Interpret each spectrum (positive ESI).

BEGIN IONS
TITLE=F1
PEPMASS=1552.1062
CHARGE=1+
107.086 3
119.086 4
121.101 3
125.000 4 C2H6O4P+
131.086 4
135.117 2
184.074 100 C5H15NO4P+
185.077 13
186.079 4
216.292 2
216.313 3
294.316 8 C20H40N+
301.616 3
307.301 6 C21H39O+
385.274 62
392.293 19 C20H43NO4P+
635.534 3
775.604 3
END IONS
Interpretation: Probably PE O-40:7, C45H78NO7P, as [2M+H]+. This ion alone may not settle the call. It comes off at 660 s.

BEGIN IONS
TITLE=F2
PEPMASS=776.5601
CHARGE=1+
67.055 9 C5H7+
79.055 7 C6H7+
81.071 7 C6H9+
86.097 8 C5H12N+
91.055 6 C7H7+
93.071 8 C7H9+
95.086 4 C7H11+
105.070 5 C8H9+
107.086 5 C8H11+
119.086 5 C9H11+
131.086 4 C10H11+
184.074 100 C5H15NO4P+
185.077 18
186.078 6
294.316 9 C20H40N+
301.680 5
385.274 29
392.292 12
END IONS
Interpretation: Tentative composition C45H79NO7P+. Class: Glycerophospholipids. It comes off at 662 s.

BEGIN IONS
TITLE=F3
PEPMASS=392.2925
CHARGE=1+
58.066 2
84.081 6 C5H10N+
294.316 100 C20H40N+ (loss of H3PO4)
392.293 55 C20H43NO4P+ (precursor)
END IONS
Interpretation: Tentative composition C20H43NO4P+. Possibly formed in the source. It comes off at 663 s.

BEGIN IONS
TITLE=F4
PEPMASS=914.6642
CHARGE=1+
86.097 7 C5H12N+
125.000 3
184.074 100 C5H15NO4P+
END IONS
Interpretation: Likely formula C54H92NO8P ([M+H]+, ion C54H93NO8P+). It comes off at 671 s.

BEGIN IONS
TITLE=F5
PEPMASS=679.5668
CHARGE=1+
57.071 100 C4H9+
67.055 79 C5H7+
69.071 33 C5H9+
71.086 80 C5H11+
79.055 60 C6H7+
81.071 81 C6H9+
83.086 32 C6H11+
85.102 54 C6H13+
91.055 80 C7H7+
93.070 65 C7H9+
95.086 86 C7H11+
97.102 34 C7H13+
105.070 44 C8H9+
109.102 38 C8H13+
117.070 30 C9H9+
119.086 39 C9H11+
131.086 48 C10H11+
679.567 66 C45H75O4+ (precursor)
END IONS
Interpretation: Likely formula C45H76O5 ([M+H-H2O]+, ion C45H75O4+). It comes off at 684 s.

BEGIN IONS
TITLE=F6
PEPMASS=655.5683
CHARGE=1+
57.071 99 C4H9+
67.055 58 C5H7+
69.071 40 C5H9+
71.086 82 C5H11+
79.055 34 C6H7+
81.071 82 C6H9+
83.086 39 C6H11+
85.102 55 C6H13+
91.055 67 C7H7+
93.070 44 C7H9+
95.086 92 C7H11+
97.102 31 C7H13+
105.070 48 C8H9+
109.102 54 C8H13+
119.086 45 C9H11+
123.117 24 C9H15+
133.102 36 C10H13+
655.568 100 C43H75O4+ (precursor)
END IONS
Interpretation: Tentative composition C43H75O4+. It comes off at 686 s.

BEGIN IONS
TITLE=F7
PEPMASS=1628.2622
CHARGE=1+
125.000 3
184.074 100 C5H15NO4P+
185.077 2
788.618 4
840.649 3
END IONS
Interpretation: Probably PC 38:2, C46H88NO8P, as [2M+H]+. This ion alone may not settle the call. It comes off at 686 s.

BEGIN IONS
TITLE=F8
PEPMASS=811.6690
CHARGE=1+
86.097 10 C5H12N+
125.000 3
146.982 9
184.074 100 C5H15NO4P+
628.535 4
END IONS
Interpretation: Probably SM 42:3;O2, C47H91N2O6P, as [M+H]+. It comes off at 687 s.

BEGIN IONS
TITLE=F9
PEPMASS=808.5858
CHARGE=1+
57.071 6 C4H9+
67.055 5 C5H7+
71.086 4 C5H11+
81.071 5 C6H9+
85.102 3
86.097 9 C5H12N+
91.055 4
93.070 3
95.086 5 C7H11+
97.102 3
109.102 3
119.086 4
184.074 100 C5H15NO4P+
185.077 4
186.078 3
264.269 3
355.320 3
667.568 26
END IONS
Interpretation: Composition C46H83NO8P+; not identified further. Class: Glycerophospholipids. This scan alone may not settle the call. It comes off at 691 s.

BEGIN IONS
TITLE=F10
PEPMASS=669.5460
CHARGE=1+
57.071 27 C4H9+
67.055 15 C5H7+
71.086 26 C5H11+
81.070 22 C6H9+
85.101 17 C6H13+
95.086 21 C7H11+
109.102 15 C8H13+
201.165 14 C15H21+
211.149 15 C16H19+
213.164 19 C16H21+
215.180 15 C16H23+
227.179 18
269.226 22
293.226 51
311.237 92 C22H31O+
341.305 100 C21H41O3+
385.272 15
669.546 43 C43H73O5+ (precursor)
END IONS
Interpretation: Tentative composition C43H73O5+. It comes off at 698 s.

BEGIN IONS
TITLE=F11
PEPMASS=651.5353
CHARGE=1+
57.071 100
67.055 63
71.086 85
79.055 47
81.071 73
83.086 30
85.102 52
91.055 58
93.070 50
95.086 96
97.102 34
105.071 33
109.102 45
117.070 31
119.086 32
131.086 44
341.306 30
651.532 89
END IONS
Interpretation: Ranked ion formulas (unconfirmed): C43H71O4+ (score 0.85, explains 100%). Under C43H71O4+: fragments: 341.306 C21H41O3+, 131.086 C10H11+, 119.086 C9H11+, 117.070 C9H9+, 109.102 C8H13+, 105.071 C8H9+, 97.102 C7H13+, 95.086 C7H11+, 93.070 C7H9+, 91.055 C7H7+, 85.102 C6H13+, 83.086 C6H11+, 81.071 C6H9+, 79.055 C6H7+, 71.086 C5H11+, 67.055 C5H7+, 57.071 C4H9+. It comes off at 700 s.

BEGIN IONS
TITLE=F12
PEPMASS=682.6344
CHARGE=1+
57.071 15 C4H9+
60.045 63 C2H6NO+
67.055 13 C5H7+
69.070 8 C5H9+
71.086 11 C5H11+
81.071 19 C6H9+
93.070 9 C7H9+
95.086 17 C7H11+
97.102 8 C7H13+
215.103 14
215.123 16
252.269 10 C17H34N+
264.269 47 C18H34N+
265.253 14
282.280 100 C18H36NO+
300.290 33 C18H38NO2+
646.615 21 C42H80NO3+ (loss of 2 H2O)
664.624 61 C42H82NO4+ (loss of H2O)
END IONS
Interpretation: A weak lead: Cer 42:1;O4, C42H83NO5, [M+H]+. It comes off at 711 s.

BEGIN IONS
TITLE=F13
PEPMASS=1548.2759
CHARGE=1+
125.000 3
184.074 100 C5H15NO4P+
185.077 2
774.638 7
END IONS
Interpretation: A weak lead: PC O-36:1, C44H88NO7P, [2M+H]+. This ion alone may not settle the call. It comes off at 711 s.

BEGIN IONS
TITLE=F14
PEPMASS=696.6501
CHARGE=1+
57.071 5 C4H9+
60.045 65 C2H6NO+
67.055 5 C5H7+
81.070 9 C6H9+
83.086 6 C6H11+
95.086 12 C7H11+
97.102 5 C7H13+
109.101 8 C8H13+
123.117 5 C9H15+
266.284 9 C18H36N+
278.285 45 C19H36N+
279.268 17
284.295 5 C18H38NO+
296.295 100 C19H38NO+
314.305 38
332.315 5
660.628 22
678.641 64 C43H84NO4+ (loss of H2O)
END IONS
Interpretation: Likely formula C43H85NO5 ([M+H]+, ion C43H86NO5+). Class: Sphingolipids. It comes off at 722 s.

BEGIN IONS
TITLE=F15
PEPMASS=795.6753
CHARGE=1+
60.082 2
86.097 12 C5H12N+
104.108 3
125.000 4
184.074 100 C5H15NO4P+
264.269 9 C18H34N+
612.616 6
736.615 3
END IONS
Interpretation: A weak lead: SM 42:2;O2, C47H93N2O6P, [M+H-H2O]+. This ion alone may not settle the call. It comes off at 728 s.

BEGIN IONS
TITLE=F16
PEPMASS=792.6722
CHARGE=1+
184.074 14 C9H12O4+•
252.269 9 C17H34N+
264.269 100 C18H34N+
282.279 9
612.607 2
630.620 2
END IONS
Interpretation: Probably HexCer 42:2;O2, C48H91NO8, as [M+H-H2O]+. It comes off at 732 s.

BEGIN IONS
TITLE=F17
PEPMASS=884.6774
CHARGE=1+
67.055 51 C5H7+
79.055 63 C6H7+
81.071 73 C6H9+
91.055 100 C7H7+
93.071 65 C7H9+
95.086 63 C7H11+
105.070 63 C8H9+
107.086 42 C8H11+
119.086 90 C9H11+
121.101 43 C9H13+
131.086 31 C10H11+
133.101 50 C10H13+
147.117 36 C11H15+
159.117 36 C12H15+
161.133 93 C12H17+
175.149 30 C13H19+
333.243 34 C21H33O3+
591.439 53
END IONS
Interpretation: Likely formula C57H86O6 ([M+NH4]+, ion C57H90NO6+). Class: Glycerolipids. It comes off at 733 s.

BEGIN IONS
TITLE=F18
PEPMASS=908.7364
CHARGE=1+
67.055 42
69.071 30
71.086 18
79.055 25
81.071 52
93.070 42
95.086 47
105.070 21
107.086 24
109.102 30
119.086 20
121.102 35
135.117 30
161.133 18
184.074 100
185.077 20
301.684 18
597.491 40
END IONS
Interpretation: Fragments with one fitting formula: 161.133 C12H17+, 121.102 C9H13+, 119.086 C9H11+, 109.102 C8H13+, 107.086 C8H11+, 105.070 C8H9+, 95.086 C7H11+, 93.070 C7H9+, 81.071 C6H9+, 79.055 C6H7+, 71.086 C5H11+, 69.071 C5H9+, 67.055 C5H7+. It comes off at 737 s.

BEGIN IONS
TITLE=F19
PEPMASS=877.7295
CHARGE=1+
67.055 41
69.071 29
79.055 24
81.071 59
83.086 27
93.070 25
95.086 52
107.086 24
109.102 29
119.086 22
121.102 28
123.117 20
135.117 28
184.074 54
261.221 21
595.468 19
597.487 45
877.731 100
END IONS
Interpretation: Fragments with one fitting formula: 135.117 C10H15+, 123.117 C9H15+, 121.102 C9H13+, 119.086 C9H11+, 109.102 C8H13+, 107.086 C8H11+, 95.086 C7H11+, 93.070 C7H9+, 83.086 C6H11+, 81.071 C6H9+, 79.055 C6H7+, 69.071 C5H9+, 67.055 C5H7+. It comes off at 744 s.

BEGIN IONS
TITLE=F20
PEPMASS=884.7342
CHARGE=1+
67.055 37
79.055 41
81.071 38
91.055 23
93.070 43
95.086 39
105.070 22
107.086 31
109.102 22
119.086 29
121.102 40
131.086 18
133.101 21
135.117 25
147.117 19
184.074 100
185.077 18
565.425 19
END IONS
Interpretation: Fragments with one fitting formula: 147.117 C11H15+, 135.117 C10H15+, 133.101 C10H13+, 131.086 C10H11+, 121.102 C9H13+, 119.086 C9H11+, 109.102 C8H13+, 107.086 C8H11+, 105.070 C8H9+, 95.086 C7H11+, 93.070 C7H9+, 91.055 C7H7+, 81.071 C6H9+, 79.055 C6H7+, 67.055 C5H7+. Often a marker: 91.055 (benzyl or tropylium); isomers are possible. The spectrum may be mixed. It comes off at 745 s.

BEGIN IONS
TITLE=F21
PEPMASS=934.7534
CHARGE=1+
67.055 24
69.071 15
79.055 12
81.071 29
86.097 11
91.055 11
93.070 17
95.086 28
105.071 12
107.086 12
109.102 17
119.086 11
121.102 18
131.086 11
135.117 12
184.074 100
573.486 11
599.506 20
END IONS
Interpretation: Fragments with one fitting formula: 131.086 C10H11+, 121.102 C9H13+, 119.086 C9H11+, 109.102 C8H13+, 107.086 C8H11+, 105.071 C8H9+, 95.086 C7H11+, 93.070 C7H9+, 91.055 C7H7+, 86.097 C5H12N+, 81.071 C6H9+, 79.055 C6H7+, 69.071 C5H9+, 67.055 C5H7+. It comes off at 753 s.

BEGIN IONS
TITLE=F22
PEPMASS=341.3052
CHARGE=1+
57.034 12 C3H5O+
57.071 41 C4H9+
67.055 5 C5H7+
69.071 7 C5H9+
71.086 38 C5H11+
81.071 12 C6H9+
83.086 10 C6H11+
85.102 27 C6H13+
95.086 21 C7H11+
97.102 10 C7H13+
109.102 11 C8H13+
111.117 6 C8H15+
123.117 4 C9H15+
216.757 3
216.792 5
267.268 3 C18H35O+ (loss of C3H6O2)
285.279 8 C18H37O2+ (loss of C3H4O)
341.305 100 C21H41O3+ (precursor)
END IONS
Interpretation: A weak lead: MG 18:0, C21H42O4, [M+H-H2O]+. It comes off at 754 s.

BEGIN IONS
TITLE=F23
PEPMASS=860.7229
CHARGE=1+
60.045 45 C2H6NO+
67.055 70 C5H7+
79.055 71 C6H7+
81.071 99 C6H9+
91.055 51 C7H7+
93.071 100 C7H9+
95.086 93 C7H11+
105.070 50 C8H9+
107.086 52 C8H11+
109.102 39 C8H13+
119.086 64 C9H11+
121.102 90 C9H13+
133.102 42 C10H13+
147.117 34 C11H15+
161.133 41 C12H17+
296.295 63
595.474 71
680.657 60 C43H86NO4+ (loss of C6H12O6)
END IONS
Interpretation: Likely formula C49H97NO10 ([M+H]+, ion C49H98NO10+). This scan alone may not settle the call. The spectrum may be mixed. It comes off at 758 s.

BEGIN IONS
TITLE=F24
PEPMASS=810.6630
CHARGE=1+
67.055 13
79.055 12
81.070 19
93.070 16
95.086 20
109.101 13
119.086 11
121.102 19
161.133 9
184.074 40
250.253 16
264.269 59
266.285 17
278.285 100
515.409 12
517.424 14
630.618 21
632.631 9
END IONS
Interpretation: Fragments with one fitting formula: 161.133 C12H17+, 121.102 C9H13+, 119.086 C9H11+, 109.101 C8H13+, 95.086 C7H11+, 93.070 C7H9+, 81.070 C6H9+, 79.055 C6H7+, 67.055 C5H7+. It comes off at 758 s.

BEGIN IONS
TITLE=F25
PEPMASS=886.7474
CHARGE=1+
67.055 61 C5H7+
79.055 73 C6H7+
81.070 85 C6H9+
91.055 64 C7H7+
93.070 100 C7H9+
95.086 74 C7H11+
105.070 54 C8H9+
107.086 52 C8H11+
117.070 30 C9H9+
119.086 66 C9H11+
121.102 74 C9H13+
131.085 40
133.101 54 C10H13+
135.117 46 C10H15+
147.117 36 C11H15+
161.133 44 C12H17+
593.456 33
621.490 40
END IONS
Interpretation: Tentative composition C55H100NO7+. The spectrum may be mixed. It comes off at 759 s.

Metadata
Organism: Danio rerio
Mass spectrometer: Thermo Q Exactive HF-X Orbitrap
Method: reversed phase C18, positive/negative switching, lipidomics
Time: 4 weeks
Material: muscle
Genotype: wild type
This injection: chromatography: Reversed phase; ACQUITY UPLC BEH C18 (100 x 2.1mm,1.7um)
Dataset: Lipidomics of Tango2 Deficient and Wildtype Zebrafish Muscle Tissue
